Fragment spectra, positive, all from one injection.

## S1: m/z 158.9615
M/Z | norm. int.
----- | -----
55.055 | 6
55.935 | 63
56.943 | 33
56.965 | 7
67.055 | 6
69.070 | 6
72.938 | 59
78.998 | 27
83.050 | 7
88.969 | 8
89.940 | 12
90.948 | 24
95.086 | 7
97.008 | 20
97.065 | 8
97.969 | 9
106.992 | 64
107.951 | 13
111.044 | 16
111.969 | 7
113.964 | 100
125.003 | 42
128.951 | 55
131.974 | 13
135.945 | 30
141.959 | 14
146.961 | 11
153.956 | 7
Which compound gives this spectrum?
Likely inorganic or metal-containing ion. Confidence 0.80. RT 104 s.

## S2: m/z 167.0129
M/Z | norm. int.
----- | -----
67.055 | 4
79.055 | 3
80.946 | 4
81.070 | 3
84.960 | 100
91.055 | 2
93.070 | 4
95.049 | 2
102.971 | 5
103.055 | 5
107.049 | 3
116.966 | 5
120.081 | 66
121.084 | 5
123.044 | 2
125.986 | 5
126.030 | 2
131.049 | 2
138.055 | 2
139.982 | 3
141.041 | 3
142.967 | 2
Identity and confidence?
Probably not a sample metabolite as such: calcium adduct ion, CaC5H7N2O2+. A better scan would help confirm this. Confidence 0.81. RT 106 s.

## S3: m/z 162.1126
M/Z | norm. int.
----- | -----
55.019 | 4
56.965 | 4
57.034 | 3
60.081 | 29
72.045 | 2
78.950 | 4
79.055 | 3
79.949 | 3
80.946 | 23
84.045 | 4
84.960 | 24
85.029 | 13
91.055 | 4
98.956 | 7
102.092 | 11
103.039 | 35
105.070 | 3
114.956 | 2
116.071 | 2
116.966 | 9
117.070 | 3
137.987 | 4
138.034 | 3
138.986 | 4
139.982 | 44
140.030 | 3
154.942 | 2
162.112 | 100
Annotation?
Ion formula C7H16NO3+; adduct and structure open. RT 101 s.

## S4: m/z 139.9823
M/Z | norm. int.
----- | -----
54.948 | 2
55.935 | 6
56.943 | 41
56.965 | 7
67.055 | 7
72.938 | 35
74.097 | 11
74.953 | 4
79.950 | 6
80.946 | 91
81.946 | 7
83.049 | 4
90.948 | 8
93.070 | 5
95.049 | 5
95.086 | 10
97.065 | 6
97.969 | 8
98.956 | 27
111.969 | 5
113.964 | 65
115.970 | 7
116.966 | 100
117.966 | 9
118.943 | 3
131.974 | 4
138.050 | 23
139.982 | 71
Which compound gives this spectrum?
Likely inorganic or metal-containing ion. Confidence 0.80. RT 102 s.

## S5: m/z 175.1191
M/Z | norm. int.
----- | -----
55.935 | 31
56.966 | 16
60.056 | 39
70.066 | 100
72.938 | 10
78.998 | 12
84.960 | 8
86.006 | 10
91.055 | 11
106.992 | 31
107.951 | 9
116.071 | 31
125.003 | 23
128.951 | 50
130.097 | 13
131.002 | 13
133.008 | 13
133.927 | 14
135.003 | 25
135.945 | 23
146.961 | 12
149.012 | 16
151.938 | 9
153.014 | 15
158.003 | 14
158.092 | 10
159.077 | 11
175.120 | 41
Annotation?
Tentatively Arginine, NC(N)=NCCCC(N)C(=O)O or a related isomer (C6H14N4O2, [M+H]+). Some main peaks are unassigned, so the spectrum may be mixed. RT 102 s.

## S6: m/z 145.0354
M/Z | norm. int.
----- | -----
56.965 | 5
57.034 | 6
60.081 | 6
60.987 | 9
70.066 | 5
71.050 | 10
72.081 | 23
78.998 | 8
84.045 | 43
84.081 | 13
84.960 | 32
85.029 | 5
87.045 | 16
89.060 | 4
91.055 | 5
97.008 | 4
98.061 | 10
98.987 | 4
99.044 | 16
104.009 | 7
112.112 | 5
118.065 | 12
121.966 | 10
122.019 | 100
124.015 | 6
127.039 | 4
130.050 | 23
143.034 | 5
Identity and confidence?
Small ions: 99.044 C5H7O2+. No formula scored well. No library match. RT 103 s.

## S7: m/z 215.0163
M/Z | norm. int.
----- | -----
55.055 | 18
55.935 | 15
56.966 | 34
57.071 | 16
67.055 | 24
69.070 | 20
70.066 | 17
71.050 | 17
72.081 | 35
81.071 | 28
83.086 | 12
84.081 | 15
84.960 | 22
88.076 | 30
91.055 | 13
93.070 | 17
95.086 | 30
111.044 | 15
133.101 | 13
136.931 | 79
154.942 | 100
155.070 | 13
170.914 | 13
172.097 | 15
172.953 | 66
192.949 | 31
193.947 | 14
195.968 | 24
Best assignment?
No formula scored well. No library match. RT 103 s.

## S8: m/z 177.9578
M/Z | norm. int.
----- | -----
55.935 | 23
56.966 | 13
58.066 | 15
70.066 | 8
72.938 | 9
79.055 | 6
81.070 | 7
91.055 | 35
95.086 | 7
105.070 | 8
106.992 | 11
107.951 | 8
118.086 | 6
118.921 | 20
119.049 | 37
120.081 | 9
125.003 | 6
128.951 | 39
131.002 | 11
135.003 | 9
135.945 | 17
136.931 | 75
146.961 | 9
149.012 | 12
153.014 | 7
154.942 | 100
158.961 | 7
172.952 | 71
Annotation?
No formula scored well. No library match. RT 103 s.

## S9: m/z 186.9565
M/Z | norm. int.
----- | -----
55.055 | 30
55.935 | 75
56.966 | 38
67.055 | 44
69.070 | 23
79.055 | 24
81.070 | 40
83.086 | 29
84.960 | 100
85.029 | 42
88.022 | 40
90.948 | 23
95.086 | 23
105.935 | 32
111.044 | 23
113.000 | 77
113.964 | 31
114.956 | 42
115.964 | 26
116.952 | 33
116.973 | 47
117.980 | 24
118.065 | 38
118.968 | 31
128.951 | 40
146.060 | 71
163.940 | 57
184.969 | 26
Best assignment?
Likely inorganic or metal-containing ion. A better scan would help confirm this. Confidence 0.78. RT 104 s.

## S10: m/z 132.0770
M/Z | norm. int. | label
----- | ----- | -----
74.024 | 2 | 
84.045 | 5 | 
86.097 | 20 | 
87.056 | 5 | C3H7N2O+ (loss of CH3NO)
90.055 | 100 | C3H8NO2+ (loss of CH2N2)
91.059 | 4 | 
99.004 | 2 | 
114.066 | 3 | 
122.019 | 6 | 
132.077 | 58 | precursor
Annotation?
Likely Creatine, CN(CC(=O)O)C(=N)N (C4H9N3O2, [M+H]+). Class: Carboxylic acids and derivatives. Confidence 0.88. RT 101 s.
Chance of each structure for C4H9N3O2 [M+H]+: Creatine, CN(CC(=O)O)C(=N)N, p=88%; not listed, p=12%

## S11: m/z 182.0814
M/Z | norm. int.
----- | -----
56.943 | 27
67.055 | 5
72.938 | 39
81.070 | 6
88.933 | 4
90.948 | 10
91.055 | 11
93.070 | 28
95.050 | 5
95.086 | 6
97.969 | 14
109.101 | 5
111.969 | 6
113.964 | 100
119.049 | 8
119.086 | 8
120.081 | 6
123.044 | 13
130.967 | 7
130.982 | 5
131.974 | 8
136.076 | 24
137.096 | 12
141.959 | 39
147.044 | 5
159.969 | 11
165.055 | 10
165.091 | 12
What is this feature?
Ion formula C9H12NO3+; adduct and structure open. Some main peaks are unassigned, so the spectrum may be mixed. RT 103 s.

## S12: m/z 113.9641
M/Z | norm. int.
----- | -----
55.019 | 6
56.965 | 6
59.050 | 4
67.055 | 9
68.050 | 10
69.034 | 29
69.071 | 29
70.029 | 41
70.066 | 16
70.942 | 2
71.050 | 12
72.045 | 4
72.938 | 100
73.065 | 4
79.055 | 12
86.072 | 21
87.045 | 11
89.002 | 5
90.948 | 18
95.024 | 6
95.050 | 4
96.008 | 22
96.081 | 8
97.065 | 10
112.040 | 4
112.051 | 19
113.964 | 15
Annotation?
Probably not a sample metabolite as such: iron adduct ion, FeC2H4NO+. A better scan would help confirm this. Confidence 0.92. RT 104 s.

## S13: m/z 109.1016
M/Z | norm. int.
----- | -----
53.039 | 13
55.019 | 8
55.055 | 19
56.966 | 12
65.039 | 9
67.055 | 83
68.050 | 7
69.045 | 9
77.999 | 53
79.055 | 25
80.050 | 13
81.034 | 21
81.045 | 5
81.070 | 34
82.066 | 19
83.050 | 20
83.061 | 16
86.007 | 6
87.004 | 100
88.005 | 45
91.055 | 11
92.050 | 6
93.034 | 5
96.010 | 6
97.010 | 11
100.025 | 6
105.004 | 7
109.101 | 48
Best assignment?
Tentative composition C8H13+. A better scan would help confirm this. RT 104 s.

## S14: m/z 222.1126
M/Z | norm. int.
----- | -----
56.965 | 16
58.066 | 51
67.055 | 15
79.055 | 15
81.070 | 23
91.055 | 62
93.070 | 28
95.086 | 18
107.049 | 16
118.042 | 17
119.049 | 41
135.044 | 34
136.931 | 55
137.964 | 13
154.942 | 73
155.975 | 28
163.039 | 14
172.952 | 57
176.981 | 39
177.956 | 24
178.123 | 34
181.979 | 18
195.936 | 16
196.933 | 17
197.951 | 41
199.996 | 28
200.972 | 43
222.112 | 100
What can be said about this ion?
Ion formula C12H16NO3+; adduct and structure open. A better scan would help confirm this. Some main peaks are unassigned, so the spectrum may be mixed. RT 103 s.

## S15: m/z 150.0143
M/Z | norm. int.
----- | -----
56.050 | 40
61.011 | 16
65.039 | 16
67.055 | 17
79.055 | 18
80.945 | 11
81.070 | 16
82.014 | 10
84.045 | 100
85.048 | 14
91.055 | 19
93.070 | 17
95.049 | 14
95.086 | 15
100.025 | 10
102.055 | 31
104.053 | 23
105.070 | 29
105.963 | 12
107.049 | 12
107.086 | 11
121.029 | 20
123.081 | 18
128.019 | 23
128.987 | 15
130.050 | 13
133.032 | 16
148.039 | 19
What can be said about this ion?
No formula scored well. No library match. RT 101 s.

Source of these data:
Species: Mus musculus
Mass spectrometer: Q Exactive
Study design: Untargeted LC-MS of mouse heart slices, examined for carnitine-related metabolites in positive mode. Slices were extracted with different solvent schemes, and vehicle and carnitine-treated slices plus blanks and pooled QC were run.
Material: heart slices
Method: C8 column, positive mode, Q Exactive
Latitude and longitude as deposited: 35.19 N, 97.44 W
Extract: methanol-water (1:1)
Dataset: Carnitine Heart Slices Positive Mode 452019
